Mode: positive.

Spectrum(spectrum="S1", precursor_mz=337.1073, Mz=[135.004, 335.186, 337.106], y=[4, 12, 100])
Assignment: Ion formula C18H18NaO5+; adduct and structure open. This ion alone may not settle the call. RT 10.1 min.

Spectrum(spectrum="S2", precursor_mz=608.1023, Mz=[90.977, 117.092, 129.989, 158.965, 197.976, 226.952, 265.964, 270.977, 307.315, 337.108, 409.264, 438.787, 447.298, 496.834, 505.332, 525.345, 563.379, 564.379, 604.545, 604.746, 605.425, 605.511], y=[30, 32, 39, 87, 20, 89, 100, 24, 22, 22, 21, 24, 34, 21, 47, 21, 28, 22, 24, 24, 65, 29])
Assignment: Reads as inorganic or metal-containing ion. A better scan would help confirm this. RT 10.5 min.

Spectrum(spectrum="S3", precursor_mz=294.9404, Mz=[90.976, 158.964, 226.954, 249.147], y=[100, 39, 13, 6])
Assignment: Reads as inorganic or metal-containing ion. RT 11.1 min.

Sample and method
Source: Homo sapiens
Acquired on: impact
Material: feces
Clinical group: type 1 diabetes
Extract: methanol-water (1:1)
Method: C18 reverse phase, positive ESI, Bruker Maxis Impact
Title: SEED Grants - - Fecal
